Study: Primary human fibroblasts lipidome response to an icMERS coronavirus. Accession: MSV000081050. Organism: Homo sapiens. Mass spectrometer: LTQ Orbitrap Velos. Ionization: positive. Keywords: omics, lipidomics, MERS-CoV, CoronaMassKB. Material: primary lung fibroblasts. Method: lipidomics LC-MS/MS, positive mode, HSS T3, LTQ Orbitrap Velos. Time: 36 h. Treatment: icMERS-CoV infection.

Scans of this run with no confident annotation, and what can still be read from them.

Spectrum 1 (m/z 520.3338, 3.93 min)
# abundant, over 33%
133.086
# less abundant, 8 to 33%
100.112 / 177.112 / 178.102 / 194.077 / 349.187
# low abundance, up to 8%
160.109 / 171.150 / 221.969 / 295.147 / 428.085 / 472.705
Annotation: Main product ions: 177.112 C8H17O4+, 133.086 C6H13O3+. Likely undecaethylene glycol, OCCOCCOCCOCCOCCOCCOCCOCCOCCOCCOCCO (C22H46O12, [M+NH4]+). Likely class: Organooxygen compounds. Estimated probability 0.78.
Chance of each structure for C22H46O12 [M+NH4]+: undecaethylene glycol, OCCOCCOCCOCCOCCOCCOCCOCCOCCOCCOCCO: 0.78; other: 0.22

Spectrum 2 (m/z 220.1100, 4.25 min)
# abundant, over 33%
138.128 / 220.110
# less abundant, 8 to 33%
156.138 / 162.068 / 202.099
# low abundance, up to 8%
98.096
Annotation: Mass differences fit H2O to 202.099. Low-mass fragments fit 156.138 C9H18NO+, 138.128 C9H16N+, 98.096 C6H12N+. Ranked ion formulas (unconfirmed): C10H19ClNO2+ (100% of fragment height).

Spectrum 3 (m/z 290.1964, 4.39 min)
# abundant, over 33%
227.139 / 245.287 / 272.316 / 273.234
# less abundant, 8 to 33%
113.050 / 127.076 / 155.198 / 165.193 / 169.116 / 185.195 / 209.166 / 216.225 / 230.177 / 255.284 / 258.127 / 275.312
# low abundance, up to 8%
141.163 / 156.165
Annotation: Low-mass fragments fit 141.163 C10H21+, 127.076 C7H11O2+.

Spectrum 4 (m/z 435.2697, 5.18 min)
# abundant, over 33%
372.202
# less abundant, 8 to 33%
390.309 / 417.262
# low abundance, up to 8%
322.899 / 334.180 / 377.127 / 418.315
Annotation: Ranked ion formulas (unconfirmed): C20H39N2O8+ (31% of fragment height).

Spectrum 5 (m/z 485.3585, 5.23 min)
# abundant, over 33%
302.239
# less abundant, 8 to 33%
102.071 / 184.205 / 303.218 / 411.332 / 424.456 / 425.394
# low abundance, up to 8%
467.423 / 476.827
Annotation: Composition C26H49N2O6+; not identified further. A better scan would help confirm this.

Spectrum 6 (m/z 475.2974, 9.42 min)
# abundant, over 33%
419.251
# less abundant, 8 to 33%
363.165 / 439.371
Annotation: Tentative composition C28H44O4P+.

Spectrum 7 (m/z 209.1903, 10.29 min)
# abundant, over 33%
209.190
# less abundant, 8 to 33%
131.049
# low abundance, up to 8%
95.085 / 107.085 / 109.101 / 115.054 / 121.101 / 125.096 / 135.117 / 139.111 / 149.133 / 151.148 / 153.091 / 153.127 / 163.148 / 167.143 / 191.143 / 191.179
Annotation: Mass differences fit H2O to 191.179, C3H6 to 167.143, C2H6O to 163.148, C4H8 to 153.127. Assigned ions: 153.127 C10H17O+, 125.096 C8H13O+. Ion C14H25O+, likely [M+H]+ of C14H24O; structure open. Estimated probability 0.91.

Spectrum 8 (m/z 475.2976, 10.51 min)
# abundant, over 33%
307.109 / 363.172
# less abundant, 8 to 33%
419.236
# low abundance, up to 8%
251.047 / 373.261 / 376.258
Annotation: Tentative composition C28H44O4P+. The call may need more than this one scan. Estimated probability 0.70.
Chance of each structure for C28H43O4P [M+H]+: bis(2,4-ditert-butylphenyl) hydrogen phosphate, CC(C)(C)c1ccc(OP(=O)(O)Oc2ccc(C(C)(C)C)cc2C(C)(C)C)c(C(C)(C)C)c1: 0.22; bis(3,5-ditert-butyl-4-hydroxyphenyl)phosphinic acid, CC(C)(C)c1cc(P(=O)(O)c2cc(C(C)(C)C)c(O)c(C(C)(C)C)c2)cc(C(C)(C)C)c1O: 0.04; CC(C)(C)c1cc(-c2cc(C(C)(C)C)cc(C(C)(C)C)c2OP(O)O)c(O)c(C(C)(C)C)c1: 0.03; bis(3,5-ditert-butylphenyl) hydrogen phosphate, CC(C)(C)c1cc(OP(=O)(O)Oc2cc(C(C)(C)C)cc(C(C)(C)C)c2)cc(C(C)(C)C)c1: 0.03; other: 0.68

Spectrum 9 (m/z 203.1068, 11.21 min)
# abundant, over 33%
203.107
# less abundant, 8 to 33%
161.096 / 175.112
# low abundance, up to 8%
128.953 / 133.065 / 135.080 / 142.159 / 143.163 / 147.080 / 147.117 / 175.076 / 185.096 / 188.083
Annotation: Mass differences fit CO to 175.112, C2H4 to 175.076, C2H2O to 161.096. Tentative composition C13H15O2+. Estimated probability 0.86.

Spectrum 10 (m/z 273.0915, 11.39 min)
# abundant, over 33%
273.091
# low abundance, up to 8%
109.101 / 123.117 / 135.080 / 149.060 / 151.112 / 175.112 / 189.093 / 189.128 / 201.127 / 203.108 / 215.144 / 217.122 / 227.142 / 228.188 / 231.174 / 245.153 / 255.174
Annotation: Low-mass fragments fit 151.112 C10H15O+, 135.080 C9H11O+, 109.101 C8H13+.

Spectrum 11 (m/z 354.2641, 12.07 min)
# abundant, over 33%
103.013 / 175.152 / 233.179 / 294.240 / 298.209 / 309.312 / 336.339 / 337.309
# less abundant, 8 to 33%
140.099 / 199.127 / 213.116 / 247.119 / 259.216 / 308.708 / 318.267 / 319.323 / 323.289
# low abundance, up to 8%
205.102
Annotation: Tentative composition C20H36NO4+. A better scan would help confirm this. Some main peaks are unassigned, so the spectrum may be mixed.

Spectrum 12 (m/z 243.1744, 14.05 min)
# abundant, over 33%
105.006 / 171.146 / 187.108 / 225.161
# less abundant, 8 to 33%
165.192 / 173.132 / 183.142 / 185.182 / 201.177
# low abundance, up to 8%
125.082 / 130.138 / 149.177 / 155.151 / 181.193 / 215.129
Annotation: Tentative composition C17H23O+. This ion alone may not settle the call. Some main peaks are unassigned, so the spectrum may be mixed.

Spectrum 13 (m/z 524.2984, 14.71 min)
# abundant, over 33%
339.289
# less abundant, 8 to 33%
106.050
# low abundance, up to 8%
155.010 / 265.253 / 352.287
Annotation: Tentatively the lipid LPS 18:1 (C24H46NO9P, [M+H]+). Estimated probability 0.53.

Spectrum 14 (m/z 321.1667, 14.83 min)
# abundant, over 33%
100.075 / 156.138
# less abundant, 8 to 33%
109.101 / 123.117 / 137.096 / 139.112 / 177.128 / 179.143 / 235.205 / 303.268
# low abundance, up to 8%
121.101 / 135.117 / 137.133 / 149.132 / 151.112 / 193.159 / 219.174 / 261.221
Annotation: Low-mass fragments fit 156.138 C9H18NO+, 137.096 C9H13O+, 100.075 C5H10NO+.

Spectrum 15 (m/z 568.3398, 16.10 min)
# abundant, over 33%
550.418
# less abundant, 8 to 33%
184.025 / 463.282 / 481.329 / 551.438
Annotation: Composition C30H51NO7P+; not identified further. A better scan would help confirm this. Some main peaks are unassigned, so the spectrum may be mixed.

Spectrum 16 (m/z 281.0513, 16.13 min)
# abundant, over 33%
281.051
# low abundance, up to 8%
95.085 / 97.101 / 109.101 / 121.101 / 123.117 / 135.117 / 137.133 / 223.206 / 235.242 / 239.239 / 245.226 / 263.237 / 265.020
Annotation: No confident match or formula.

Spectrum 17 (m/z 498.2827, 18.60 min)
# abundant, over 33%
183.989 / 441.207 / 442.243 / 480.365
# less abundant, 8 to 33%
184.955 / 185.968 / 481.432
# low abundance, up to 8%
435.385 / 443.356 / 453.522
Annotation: Tentative composition C24H41N4O5S+. What was isolated is the M+1 isotope of that ion.

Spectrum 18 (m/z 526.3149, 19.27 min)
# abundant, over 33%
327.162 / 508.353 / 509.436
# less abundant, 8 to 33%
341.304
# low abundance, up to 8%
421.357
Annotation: Tentative composition C24H49NO9P+. Some main peaks are unassigned, so the spectrum may be mixed.

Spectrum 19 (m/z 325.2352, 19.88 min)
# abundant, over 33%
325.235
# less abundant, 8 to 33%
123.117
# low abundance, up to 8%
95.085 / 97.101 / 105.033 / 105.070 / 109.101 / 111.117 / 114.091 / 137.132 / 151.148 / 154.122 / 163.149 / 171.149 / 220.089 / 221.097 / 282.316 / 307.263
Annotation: Low-mass fragments fit 123.117 C9H15+, 109.101 C8H13+, 105.070 C8H9+.

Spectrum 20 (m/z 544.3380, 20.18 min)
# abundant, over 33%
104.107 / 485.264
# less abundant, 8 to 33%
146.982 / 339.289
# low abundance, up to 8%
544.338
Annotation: Mass differences fit C3H9N to 485.264. Likely the lipid LPC 20:4 (C28H50NO7P, [M+H]+). Estimated probability 0.87.

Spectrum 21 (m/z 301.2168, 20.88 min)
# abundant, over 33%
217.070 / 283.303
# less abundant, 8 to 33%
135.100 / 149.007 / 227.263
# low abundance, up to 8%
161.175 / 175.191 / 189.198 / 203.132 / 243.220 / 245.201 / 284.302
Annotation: Composition C20H29O2+; not identified further. A better scan would help confirm this. Some main peaks are unassigned, so the spectrum may be mixed.

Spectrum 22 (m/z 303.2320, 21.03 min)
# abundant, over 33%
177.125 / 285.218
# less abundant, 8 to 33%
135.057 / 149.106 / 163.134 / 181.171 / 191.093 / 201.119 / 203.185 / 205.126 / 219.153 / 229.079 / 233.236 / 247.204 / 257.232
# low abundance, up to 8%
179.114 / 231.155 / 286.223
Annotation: Tentative composition C20H31O2+. Some main peaks are unassigned, so the spectrum may be mixed.

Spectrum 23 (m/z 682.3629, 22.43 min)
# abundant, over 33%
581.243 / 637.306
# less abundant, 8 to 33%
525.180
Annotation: Mass differences fit C2H7N to 637.306. Ranked ion formulas (unconfirmed): C31H56NO15+ (100% of fragment height).

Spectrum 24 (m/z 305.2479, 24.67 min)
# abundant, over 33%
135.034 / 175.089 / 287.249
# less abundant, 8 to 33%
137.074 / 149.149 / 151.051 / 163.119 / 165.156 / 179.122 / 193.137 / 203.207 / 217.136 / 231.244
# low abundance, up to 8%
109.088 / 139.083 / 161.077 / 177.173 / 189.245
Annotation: Composition C20H33O2+; not identified further. A better scan would help confirm this. Some main peaks are unassigned, so the spectrum may be mixed.

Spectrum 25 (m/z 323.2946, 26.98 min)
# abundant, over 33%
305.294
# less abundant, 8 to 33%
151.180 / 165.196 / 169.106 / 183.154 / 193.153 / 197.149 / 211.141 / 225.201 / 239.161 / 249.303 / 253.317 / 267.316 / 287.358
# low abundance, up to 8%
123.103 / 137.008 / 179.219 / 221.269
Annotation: Composition C21H39O2+; not identified further. A better scan would help confirm this. Some main peaks are unassigned, so the spectrum may be mixed.
